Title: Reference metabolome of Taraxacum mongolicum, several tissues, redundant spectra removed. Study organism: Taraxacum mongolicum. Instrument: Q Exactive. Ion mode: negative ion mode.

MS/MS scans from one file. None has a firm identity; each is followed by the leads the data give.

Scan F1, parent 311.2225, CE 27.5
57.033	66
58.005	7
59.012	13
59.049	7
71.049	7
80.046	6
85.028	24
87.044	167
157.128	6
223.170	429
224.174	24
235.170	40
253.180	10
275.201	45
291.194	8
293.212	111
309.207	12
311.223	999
Best ion formula, uncertain: C18H31O4-. The call may need more than this one scan.

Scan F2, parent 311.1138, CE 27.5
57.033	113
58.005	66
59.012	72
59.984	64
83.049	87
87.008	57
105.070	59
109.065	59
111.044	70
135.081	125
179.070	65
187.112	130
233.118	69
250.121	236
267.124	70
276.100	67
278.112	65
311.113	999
Ion formula C15H19O7-; adduct and structure open.

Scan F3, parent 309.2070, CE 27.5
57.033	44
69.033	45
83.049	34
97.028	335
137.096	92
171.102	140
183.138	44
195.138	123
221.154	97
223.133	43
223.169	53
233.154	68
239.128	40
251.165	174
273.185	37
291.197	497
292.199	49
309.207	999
Best ion formula, uncertain: C18H29O4-. The call may need more than this one scan.

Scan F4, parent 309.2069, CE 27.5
57.033	19
59.013	19
97.029	28
111.080	36
121.101	92
125.096	77
129.055	22
137.096	64
171.102	114
185.117	95
195.139	18
197.118	43
211.133	586
212.136	27
251.164	30
291.196	999	C18H27O3- (loss of H2O)
292.200	74
309.207	190	C18H29O4- precursor
Best ion formula, uncertain: C18H29O4-. The call may need more than this one scan.

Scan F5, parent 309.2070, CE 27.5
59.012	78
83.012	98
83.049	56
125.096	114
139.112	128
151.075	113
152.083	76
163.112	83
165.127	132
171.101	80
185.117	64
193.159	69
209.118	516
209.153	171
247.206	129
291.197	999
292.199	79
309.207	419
Best ion formula, uncertain: C18H29O4-. The call may need more than this one scan.

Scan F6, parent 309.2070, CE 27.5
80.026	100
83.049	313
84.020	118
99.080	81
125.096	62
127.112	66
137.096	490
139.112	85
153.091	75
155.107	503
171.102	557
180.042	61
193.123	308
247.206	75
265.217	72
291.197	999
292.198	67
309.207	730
Best ion formula, uncertain: C18H29O4-. The call may need more than this one scan.

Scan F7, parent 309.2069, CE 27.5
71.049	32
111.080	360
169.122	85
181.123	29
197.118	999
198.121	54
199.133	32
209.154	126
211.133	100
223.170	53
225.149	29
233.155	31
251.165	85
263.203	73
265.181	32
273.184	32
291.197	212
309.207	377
Best ion formula, uncertain: C18H29O4-. The call may need more than this one scan.

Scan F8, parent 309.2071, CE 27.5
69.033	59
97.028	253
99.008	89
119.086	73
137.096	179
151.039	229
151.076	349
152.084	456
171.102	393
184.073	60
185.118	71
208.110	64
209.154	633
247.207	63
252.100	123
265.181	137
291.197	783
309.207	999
Ion formula C18H29O4-; adduct and structure open.

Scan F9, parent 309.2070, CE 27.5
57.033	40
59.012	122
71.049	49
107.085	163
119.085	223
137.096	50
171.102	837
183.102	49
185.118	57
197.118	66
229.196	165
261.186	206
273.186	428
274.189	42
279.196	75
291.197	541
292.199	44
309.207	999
Best ion formula, uncertain: C18H29O4-. The call may need more than this one scan.

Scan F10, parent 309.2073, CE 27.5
59.013	120
83.049	61
107.085	156
119.086	201
125.096	51
137.096	64
171.102	999
183.101	119
185.118	57
197.118	92
221.154	466	C14H21O2- (loss of C4H8O2)
229.197	112	C17H25- (loss of CH4O4)
239.165	546	C14H23O3- (loss of C4H6O)
261.185	73
273.186	500	C18H25O2- (loss of 2 H2O)
274.190	52
291.197	782	C18H27O3- (loss of H2O)
309.207	955	C18H29O4- precursor
Best ion formula, uncertain: C18H29O4-. The call may need more than this one scan.

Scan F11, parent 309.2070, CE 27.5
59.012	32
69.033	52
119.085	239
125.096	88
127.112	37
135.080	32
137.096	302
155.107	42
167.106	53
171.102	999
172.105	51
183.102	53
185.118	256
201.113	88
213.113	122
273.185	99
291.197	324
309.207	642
Best ion formula, uncertain: C18H29O4-. The call may need more than this one scan.

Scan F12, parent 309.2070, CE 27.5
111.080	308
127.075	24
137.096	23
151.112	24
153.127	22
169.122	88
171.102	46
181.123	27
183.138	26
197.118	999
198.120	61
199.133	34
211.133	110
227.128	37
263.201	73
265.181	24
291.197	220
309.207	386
Best ion formula, uncertain: C18H29O4-. The call may need more than this one scan.

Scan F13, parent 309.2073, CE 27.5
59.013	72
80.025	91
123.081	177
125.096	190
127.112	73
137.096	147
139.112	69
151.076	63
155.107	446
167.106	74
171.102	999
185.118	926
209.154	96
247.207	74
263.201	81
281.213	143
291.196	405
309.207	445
Losses from the precursor: H2O to 291.196, CO to 281.213. Low-mass fragments fit 80.025 C3H2N3-. Formula: undetermined. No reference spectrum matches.

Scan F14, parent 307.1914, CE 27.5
59.012	38
71.049	70
81.033	21
95.049	25
98.036	23
109.065	152
111.044	77
127.075	32
143.107	23
145.065	22
167.107	19
195.138	45
235.133	21
245.191	68	C17H25O- (loss of CH2O3)
287.165	22
289.181	999	C18H25O3- (loss of H2O)
290.185	68
307.191	108	C18H27O4- precursor
Best ion formula, uncertain: C18H27O4-. The call may need more than this one scan.

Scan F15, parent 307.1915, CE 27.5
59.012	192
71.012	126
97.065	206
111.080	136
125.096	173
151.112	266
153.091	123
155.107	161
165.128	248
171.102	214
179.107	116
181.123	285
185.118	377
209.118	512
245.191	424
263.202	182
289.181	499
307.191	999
Losses from the precursor: H2O to 289.181, CO2 to 263.202. Formula: undetermined. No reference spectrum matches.

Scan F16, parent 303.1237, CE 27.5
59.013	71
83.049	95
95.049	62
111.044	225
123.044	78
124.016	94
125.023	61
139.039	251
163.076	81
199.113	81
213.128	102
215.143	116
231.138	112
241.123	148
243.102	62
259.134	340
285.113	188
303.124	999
Ion formula C17H19O5-; adduct and structure open.

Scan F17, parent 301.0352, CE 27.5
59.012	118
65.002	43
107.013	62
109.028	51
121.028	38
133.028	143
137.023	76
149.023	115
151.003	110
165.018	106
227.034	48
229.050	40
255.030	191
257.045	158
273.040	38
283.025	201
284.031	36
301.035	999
Losses from the precursor: H2O to 283.025, CO2 to 257.045, CH2O2 to 255.030. Formula: undetermined. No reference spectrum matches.

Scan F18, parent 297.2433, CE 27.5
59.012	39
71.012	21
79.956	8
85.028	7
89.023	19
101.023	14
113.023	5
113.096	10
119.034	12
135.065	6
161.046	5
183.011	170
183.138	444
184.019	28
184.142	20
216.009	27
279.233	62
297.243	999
Best ion formula, uncertain: C18H33O3-. The call may need more than this one scan.

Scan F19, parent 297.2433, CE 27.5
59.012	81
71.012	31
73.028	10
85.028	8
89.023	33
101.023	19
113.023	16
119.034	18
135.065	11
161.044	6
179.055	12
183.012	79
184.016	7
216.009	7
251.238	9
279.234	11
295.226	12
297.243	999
Ion formula C18H33O3-; adduct and structure open.

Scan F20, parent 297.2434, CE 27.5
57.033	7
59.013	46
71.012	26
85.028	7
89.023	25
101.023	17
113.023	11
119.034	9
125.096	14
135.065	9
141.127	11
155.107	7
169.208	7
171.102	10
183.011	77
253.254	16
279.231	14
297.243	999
Best ion formula, uncertain: C18H33O3-. The call may need more than this one scan.

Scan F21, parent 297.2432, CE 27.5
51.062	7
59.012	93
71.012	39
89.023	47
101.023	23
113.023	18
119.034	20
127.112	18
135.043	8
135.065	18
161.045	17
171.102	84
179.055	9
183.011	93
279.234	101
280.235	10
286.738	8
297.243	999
Ion formula C18H33O3-; adduct and structure open.

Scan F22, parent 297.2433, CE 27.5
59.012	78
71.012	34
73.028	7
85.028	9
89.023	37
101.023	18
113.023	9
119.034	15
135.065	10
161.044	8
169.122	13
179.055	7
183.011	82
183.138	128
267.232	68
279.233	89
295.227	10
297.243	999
Best ion formula, uncertain: C18H33O3-. The call may need more than this one scan.

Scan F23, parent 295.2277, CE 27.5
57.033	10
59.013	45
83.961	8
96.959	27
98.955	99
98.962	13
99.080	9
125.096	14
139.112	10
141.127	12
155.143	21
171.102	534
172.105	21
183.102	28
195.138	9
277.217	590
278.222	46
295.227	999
Best ion formula, uncertain: C18H31O3-. The call may need more than this one scan.

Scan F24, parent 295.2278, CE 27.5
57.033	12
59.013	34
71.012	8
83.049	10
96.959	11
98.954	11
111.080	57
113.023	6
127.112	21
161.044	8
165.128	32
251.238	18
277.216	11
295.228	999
Ion formula C18H31O3-; adduct and structure open.

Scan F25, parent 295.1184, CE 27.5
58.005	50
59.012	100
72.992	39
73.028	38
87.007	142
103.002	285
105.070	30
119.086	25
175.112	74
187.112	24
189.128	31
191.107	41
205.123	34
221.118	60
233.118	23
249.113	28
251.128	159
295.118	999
Ion formula C15H19O6-; adduct and structure open.
